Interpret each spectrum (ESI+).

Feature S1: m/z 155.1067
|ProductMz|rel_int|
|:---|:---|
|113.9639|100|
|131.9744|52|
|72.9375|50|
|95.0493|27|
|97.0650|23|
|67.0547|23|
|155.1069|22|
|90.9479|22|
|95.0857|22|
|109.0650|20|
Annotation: Likely formula C9H14O2 ([M+H]+, ion C9H15O2+). Some main peaks are unassigned, so the spectrum may be mixed. Retention 39 s.

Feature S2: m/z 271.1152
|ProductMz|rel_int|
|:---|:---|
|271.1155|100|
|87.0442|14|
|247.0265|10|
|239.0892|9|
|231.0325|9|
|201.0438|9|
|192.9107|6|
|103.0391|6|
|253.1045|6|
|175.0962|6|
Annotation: Ion formula C11H20NaO6+; adduct and structure open. A better scan would help confirm this. Retention 39 s.

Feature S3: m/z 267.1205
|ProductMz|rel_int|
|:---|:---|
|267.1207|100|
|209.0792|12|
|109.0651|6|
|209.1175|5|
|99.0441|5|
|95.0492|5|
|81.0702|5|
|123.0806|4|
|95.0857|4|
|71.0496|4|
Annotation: Tentative composition C12H20NaO5+. Retention 40 s.
Peaks:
  267.1207: C12H20NaO5+ (precursor)
  209.1175: C12H17O3+ loss of H3NaO2
  209.0792: C9H14NaO4+ loss of C3H6O
  109.0651: C7H9O+
  99.0441: C5H7O2+
  95.0857: C7H11+
  95.0492: C6H7O+
  81.0702: C6H9+
  71.0496: C4H7O+

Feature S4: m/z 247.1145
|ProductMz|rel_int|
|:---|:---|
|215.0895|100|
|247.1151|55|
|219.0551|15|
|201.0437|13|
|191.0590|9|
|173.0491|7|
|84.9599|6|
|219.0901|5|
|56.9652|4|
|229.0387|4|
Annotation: Tentative composition C9H20NaO6+. Another ion of the same compound would help confirm this. Retention 40 s.
Peaks:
  247.1151: C9H20NaO6+ (precursor)
  215.0895: C8H16NaO5+ loss of CH4O

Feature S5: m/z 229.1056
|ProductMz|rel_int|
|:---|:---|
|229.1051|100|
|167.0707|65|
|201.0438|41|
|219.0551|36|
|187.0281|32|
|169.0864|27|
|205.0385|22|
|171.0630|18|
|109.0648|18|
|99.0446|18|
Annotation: By mass alone: 99.0446 C5H7O2+. Retention 40 s.

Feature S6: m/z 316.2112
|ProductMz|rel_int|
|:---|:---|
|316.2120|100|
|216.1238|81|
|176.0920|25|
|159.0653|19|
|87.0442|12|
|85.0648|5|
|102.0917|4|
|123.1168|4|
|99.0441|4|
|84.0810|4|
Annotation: [M+H]+ of C16H29NO5; best candidate, uncertain: COC(=O)CCC(=O)OCCN1C(C)(C)CC(O)CC1(C)C. Retention 41 s.
Peaks:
  316.2120: C16H30NO5+ (precursor)
  216.1238: C10H18NO4+
  176.0920: C7H14NO4+
  159.0653: C7H11O4+
  123.1168: C9H15+
  102.0917: C5H12NO+
  99.0441: C5H7O2+
  87.0442: C4H7O2+
  85.0648: C5H9O+
  84.0810: C5H10N+
Possible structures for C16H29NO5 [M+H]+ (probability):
  COC(=O)CCC(=O)OCCN1C(C)(C)CC(O)CC1(C)C (64%)
  C=C(CC(=O)OC)OOCCN1C(C)(C)CC(O)CC1(C)C (6%)
  COC(=O)CCC(=O)OCCN1C(C)(C)CCC(O)C1(C)C (3%)
  none of these (27%)

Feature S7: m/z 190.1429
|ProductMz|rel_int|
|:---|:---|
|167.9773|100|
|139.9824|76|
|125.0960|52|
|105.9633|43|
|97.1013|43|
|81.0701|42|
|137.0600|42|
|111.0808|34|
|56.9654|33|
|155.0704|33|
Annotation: Ion formula C9H20NO3+; adduct and structure open. A better scan would help confirm this. Retention 41 s.

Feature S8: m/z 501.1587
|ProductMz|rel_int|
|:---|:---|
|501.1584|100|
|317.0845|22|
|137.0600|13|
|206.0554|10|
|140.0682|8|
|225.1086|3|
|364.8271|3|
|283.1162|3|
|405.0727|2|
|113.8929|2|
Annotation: Likely formula C20H30O13 ([M+Na]+, ion C20H30NaO13+). A better scan would help confirm this. Retention 41 s.
Peaks:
  501.1584: C20H30NaO13+ (precursor)
  317.0845: C11H18NaO9+
  225.1086: C10H18NaO4+
  206.0554: C9H11NaO4+•
  137.0600: C8H9O2+

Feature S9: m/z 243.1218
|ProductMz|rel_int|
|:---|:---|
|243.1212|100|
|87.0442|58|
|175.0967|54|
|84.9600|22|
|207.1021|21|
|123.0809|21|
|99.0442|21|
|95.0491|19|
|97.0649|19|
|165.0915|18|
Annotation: Tentative composition C12H19O5+. A better scan would help confirm this. Retention 42 s.
Peaks:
  243.1212: C12H19O5+ (precursor)
  207.1021: C12H15O3+ loss of 2 H2O
  175.0967: C8H15O4+ loss of C4H4O
  165.0915: C10H13O2+ loss of C2H6O3
  99.0442: C5H7O2+
  97.0649: C6H9O+
  95.0491: C6H7O+
  87.0442: C4H7O2+

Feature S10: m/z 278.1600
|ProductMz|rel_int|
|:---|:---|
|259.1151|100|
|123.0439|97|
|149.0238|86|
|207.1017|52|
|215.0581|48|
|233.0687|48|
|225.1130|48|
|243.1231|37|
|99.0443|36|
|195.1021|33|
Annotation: Likely formula C12H20O6 ([M+NH4]+, ion C12H24NO6+). A better scan would help confirm this. Retention 42 s.
Peaks:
  243.1231: C12H19O5+ loss of H2O + NH3
  225.1130: C12H17O4+ loss of 2 H2O + NH3
  207.1017: C12H15O3+ loss of H9NO3
  195.1021: C11H15O3+ loss of CH9NO3
  149.0238: C8H5O3+
  123.0439: C7H7O2+
  99.0443: C5H7O2+

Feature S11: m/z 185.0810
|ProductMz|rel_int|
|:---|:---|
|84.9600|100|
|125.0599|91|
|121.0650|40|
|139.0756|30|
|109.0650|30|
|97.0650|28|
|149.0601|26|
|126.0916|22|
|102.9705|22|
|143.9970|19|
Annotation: Likely formula C9H12O4 ([M+H]+, ion C9H13O4+). Retention 43 s.
Peaks:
  149.0601: C9H9O2+ loss of 2 H2O
  139.0756: C8H11O2+ loss of CH2O2
  125.0599: C7H9O2+ loss of C2H4O2
  121.0650: C8H9O+ loss of CH2O2 + H2O
  109.0650: C7H9O+ loss of C2H4O3
  97.0650: C6H9O+ loss of C3H4O3

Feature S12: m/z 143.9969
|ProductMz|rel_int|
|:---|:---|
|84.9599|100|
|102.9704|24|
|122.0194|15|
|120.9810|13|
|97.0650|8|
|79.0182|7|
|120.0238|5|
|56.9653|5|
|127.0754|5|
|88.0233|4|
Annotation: Reads as inorganic or metal-containing ion. Retention 43 s.

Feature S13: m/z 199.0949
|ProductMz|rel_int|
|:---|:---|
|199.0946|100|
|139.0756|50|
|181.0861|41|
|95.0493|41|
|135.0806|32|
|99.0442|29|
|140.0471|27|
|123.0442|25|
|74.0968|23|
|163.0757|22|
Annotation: Unknown. Retention 43 s.

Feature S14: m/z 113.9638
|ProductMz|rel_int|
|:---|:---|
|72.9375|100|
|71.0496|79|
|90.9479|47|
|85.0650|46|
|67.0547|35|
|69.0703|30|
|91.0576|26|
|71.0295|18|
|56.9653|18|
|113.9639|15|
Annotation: Unassigned. Retention 44 s.

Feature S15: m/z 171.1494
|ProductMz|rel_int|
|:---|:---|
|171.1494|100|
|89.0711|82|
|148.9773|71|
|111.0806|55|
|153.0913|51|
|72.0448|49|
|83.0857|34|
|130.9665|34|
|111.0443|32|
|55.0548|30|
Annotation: Likely formula C9H18N2O ([M+H]+, ion C9H19N2O+). A better scan would help confirm this. Retention 44 s.
Peaks:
  171.1494: C9H19N2O+ (precursor)
  111.0806: C7H11O+ loss of C2H8N2
  89.0711: C3H9N2O+ loss of C6H10
  83.0857: C6H11+ loss of C3H8N2O
  72.0448: C3H6NO+ loss of C6H13N
  55.0548: C4H7+
Possible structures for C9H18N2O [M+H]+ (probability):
  3-Cyclohexyl-1,1-dimethylurea, CN(C)C(=O)NC1CCCCC1 (11%)
  none of these (89%)

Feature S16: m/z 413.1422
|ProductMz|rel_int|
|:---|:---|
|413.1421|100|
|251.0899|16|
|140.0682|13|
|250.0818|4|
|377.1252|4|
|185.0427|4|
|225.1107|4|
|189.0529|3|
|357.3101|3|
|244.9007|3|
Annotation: Likely formula C17H26O10 ([M+Na]+, ion C17H26NaO10+). Retention 45 s.
Peaks:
  413.1421: C17H26NaO10+ (precursor)
  251.0899: C11H16NaO5+
  250.0818: C11H15NaO5+•
  225.1107: C10H18NaO4+
  189.0529: C9H10NaO3+
  185.0427: C6H10NaO5+
Possible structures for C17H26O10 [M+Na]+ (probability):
  COc1cc(CC(O)CO)cc(OC)c1OC1OC(CO)C(O)C(O)C1O (51%)
  none of these (49%)

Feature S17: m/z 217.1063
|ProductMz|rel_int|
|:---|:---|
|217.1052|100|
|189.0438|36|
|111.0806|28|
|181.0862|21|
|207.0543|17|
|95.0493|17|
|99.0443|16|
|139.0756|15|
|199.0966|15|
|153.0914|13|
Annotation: Mass differences fit H2O to 199.0966, 2 H2O to 181.0862, CH2O2 + H2O to 153.0914. Retention 45 s.

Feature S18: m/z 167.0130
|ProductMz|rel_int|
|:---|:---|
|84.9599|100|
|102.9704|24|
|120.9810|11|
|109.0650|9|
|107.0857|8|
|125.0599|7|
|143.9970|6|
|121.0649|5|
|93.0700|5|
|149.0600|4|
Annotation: Probably not a sample metabolite as such: calcium adduct ion, CaC5H7N2O2+. Retention 45 s.

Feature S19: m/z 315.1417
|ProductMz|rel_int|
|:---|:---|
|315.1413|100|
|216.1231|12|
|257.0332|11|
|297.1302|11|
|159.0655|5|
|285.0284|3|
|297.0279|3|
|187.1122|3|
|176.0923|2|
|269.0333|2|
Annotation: Mass differences fit H2O to 297.1302. Retention 46 s.

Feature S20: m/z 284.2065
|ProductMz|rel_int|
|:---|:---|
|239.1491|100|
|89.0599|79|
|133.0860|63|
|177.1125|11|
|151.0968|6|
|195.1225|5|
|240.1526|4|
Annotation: [M+NH4]+ of C12H26O6; best candidate, uncertain: 3,6,9,12,15-Pentaoxaheptadecan-1-ol, CCOCCOCCOCCOCCOCCO. Retention 47 s.
Peaks:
  239.1491: C10H23O6+ loss of C2H7N
  195.1225: C8H19O5+ loss of C4H11NO
  151.0968: C6H15O4+
  133.0860: C6H13O3+
  89.0599: C4H9O2+
Possible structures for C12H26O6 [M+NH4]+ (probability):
  3,6,9,12,15-Pentaoxaheptadecan-1-ol, CCOCCOCCOCCOCCOCCO (55%)
  none of these (45%)

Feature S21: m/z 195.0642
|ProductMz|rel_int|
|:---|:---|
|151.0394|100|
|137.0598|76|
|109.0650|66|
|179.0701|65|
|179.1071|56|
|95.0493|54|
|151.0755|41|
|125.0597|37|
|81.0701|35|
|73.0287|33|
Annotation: Tentative composition C8H12NaO4+. Retention 47 s.
Peaks:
  137.0598: C8H9O2+ loss of H3NaO2
  125.0597: C7H9O2+ loss of CH3NaO2
  109.0650: C7H9O+ loss of CH3NaO3
  95.0493: C6H7O+
  81.0701: C6H9+
  73.0287: C3H5O2+
Possible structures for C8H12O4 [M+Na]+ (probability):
  1,4-Cyclohexanedicarboxylic acid, O=C(O)C1CCC(C(=O)O)CC1 (8%)
  3,4-dihydroxy-5-methylcyclohexene-1-carboxylic acid, CC1CC(C(=O)O)=CC(O)C1O (5%)
  none of these (87%)

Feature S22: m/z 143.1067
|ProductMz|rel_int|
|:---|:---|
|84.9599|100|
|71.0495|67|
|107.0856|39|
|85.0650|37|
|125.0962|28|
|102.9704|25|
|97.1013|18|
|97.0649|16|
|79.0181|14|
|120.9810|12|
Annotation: Likely formula C8H14O2 ([M+H]+, ion C8H15O2+). Retention 48 s.
Peaks:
  107.0856: C8H11+ loss of 2 H2O
  97.1013: C7H13+ loss of CH2O2
  97.0649: C6H9O+ loss of C2H6O
  85.0650: C5H9O+ loss of C3H6O
  71.0495: C4H7O+ loss of C4H8O

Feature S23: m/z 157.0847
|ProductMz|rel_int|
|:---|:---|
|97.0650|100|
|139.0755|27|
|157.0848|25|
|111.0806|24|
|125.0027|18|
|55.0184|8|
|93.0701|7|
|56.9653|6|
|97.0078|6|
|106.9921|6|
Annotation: Likely formula C8H12O3 ([M+H]+, ion C8H13O3+). Retention 49 s.
Peaks:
  157.0848: C8H13O3+ (precursor)
  139.0755: C8H11O2+ loss of H2O
  111.0806: C7H11O+ loss of CH2O2
  97.0650: C6H9O+ loss of C2H4O2
  93.0701: C7H9+ loss of CH2O2 + H2O
  55.0184: C3H3O+
Possible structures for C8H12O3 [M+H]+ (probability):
  6-(2-oxopropyl)oxan-2-one, CC(=O)CC1CCCC(=O)O1 (14%)
  5-butanoyloxolan-2-one, CCCC(=O)C1CCC(=O)O1 (8%)
  3-(3-oxobutyl)oxolan-2-one, CC(=O)CCC1CCOC1=O (4%)
  none of these (74%)

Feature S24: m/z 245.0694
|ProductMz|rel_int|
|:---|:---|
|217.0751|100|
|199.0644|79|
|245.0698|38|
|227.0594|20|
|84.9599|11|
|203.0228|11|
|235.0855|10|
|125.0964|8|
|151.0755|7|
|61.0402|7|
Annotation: Reads as metal adduct ion. Retention 49 s.

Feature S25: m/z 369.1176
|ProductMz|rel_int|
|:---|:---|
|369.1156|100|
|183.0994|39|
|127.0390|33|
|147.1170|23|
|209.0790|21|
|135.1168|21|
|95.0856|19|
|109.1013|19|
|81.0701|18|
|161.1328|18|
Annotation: Tentative composition C15H22NaO9+. Retention 50 s.
Peaks:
  369.1156: C15H22NaO9+ (precursor)
  209.0790: C9H14NaO4+
  183.0994: C8H16NaO3+
  161.1328: C12H17+
  147.1170: C11H15+
  135.1168: C10H15+
  127.0390: C6H7O3+
  109.1013: C8H13+
  95.0856: C7H11+
  81.0701: C6H9+

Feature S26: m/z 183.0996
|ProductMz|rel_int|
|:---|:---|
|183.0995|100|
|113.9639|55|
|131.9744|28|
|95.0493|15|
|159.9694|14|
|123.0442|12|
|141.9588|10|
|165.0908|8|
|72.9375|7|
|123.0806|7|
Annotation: Tentative composition C6H11N6O+. A better scan would help confirm this. Retention 50 s.

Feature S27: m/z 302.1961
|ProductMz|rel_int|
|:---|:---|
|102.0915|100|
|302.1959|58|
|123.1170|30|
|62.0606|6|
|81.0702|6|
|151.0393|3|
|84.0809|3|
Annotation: [M+H]+ of C15H27NO5; best candidate, uncertain: CC1(C)CC(OC(=O)CCC(=O)O)CC(C)(C)N1CCO. Retention 51 s.
Peaks:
  302.1959: C15H28NO5+ (precursor)
  123.1170: C9H15+
  102.0915: C5H12NO+
  81.0702: C6H9+
  62.0606: C2H8NO+
Possible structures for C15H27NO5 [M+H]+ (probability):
  CC1(C)CC(OC(=O)CCC(=O)O)CC(C)(C)N1CCO (64%)
  CC1(C)CC(O)CC(C)(C)N1CCOC(=O)CCC(=O)O (5%)
  CCON1C(C)(C)CC(OC(=O)CCC(=O)O)CC1(C)C (4%)
  CC(O)N1C(C)(C)CC(OC(=O)CCC(=O)O)CC1(C)C (3%)
  none of these (24%)

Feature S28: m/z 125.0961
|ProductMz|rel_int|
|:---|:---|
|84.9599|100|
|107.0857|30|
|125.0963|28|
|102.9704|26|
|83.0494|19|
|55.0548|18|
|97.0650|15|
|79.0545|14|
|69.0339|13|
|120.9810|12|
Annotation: Likely formula C8H12O ([M+H]+, ion C8H13O+). Some main peaks are unassigned, so the spectrum may be mixed. Retention 51 s.

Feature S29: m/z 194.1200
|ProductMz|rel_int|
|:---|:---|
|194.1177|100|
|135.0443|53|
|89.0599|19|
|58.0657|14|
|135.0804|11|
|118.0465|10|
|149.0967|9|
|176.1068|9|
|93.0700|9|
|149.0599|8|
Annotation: Likely formula C11H15NO2 ([M+H]+, ion C11H16NO2+). Retention 51 s.
Peaks:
  194.1177: C11H16NO2+ (precursor)
  176.1068: C11H14NO+ loss of H2O
  149.0967: C10H13O+ loss of CH3NO
  149.0599: C9H9O2+ loss of C2H7N
  135.0804: C9H11O+ loss of C2H5NO
  135.0443: C8H7O2+ loss of C3H9N
  93.0700: C7H9+
  58.0657: C3H8N+

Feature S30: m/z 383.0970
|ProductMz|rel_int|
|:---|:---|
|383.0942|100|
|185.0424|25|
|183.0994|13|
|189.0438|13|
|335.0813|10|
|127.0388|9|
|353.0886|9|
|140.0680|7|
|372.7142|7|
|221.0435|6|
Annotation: Tentative composition C15H20NaO10+. Retention 52 s.
Peaks:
  383.0942: C15H20NaO10+ (precursor)
  221.0435: C9H10NaO5+
  185.0424: C6H10NaO5+
  183.0994: C8H16NaO3+
  127.0388: C6H7O3+

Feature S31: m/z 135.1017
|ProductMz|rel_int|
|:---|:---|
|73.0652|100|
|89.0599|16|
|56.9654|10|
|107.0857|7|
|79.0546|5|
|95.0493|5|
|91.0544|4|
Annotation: Likely formula C6H14O3 ([M+H]+, ion C6H15O3+). A better scan would help confirm this. Retention 55 s.
Peaks:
  89.0599: C4H9O2+ loss of C2H6O
  73.0652: C4H9O+ loss of C2H6O2
Possible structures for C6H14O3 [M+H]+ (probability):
  2-(2-Ethoxyethoxy)ethanol, CCOCCOCCO (47%)
  2-(1-ethoxyethoxy)ethanol, CCOC(C)OCCO (3%)
  none of these (50%)

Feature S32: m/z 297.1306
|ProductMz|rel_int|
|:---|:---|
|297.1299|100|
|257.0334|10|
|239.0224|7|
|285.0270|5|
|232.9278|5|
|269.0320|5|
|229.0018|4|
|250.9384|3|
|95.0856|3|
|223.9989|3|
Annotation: By mass alone: 95.0856 C7H11+. Retention 55 s.

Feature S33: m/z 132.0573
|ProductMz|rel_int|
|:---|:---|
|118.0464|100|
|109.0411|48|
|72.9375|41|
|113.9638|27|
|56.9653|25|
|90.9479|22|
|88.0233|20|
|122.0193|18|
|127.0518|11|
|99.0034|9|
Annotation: No confident match or formula. Retention 56 s.

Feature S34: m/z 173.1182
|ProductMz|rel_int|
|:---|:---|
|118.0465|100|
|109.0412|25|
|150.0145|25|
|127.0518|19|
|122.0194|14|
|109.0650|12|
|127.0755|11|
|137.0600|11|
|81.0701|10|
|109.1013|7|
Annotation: Likely formula C9H16O3 ([M+H]+, ion C9H17O3+). Some main peaks are unassigned, so the spectrum may be mixed. Retention 56 s.

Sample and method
Species: Homo sapiens
Instrument: Q Exactive
Preparation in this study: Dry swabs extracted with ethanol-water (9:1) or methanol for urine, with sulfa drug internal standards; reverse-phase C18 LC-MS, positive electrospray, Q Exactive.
Method: C18 positive ESI, Q Exactive
Extract: ethanol-water (9:1)
Material: nasal cavity
Clinical group: healthy
Dataset: Amerindians UrbanizationGradient
Keywords: feces, urine, skin, urban
MassIVE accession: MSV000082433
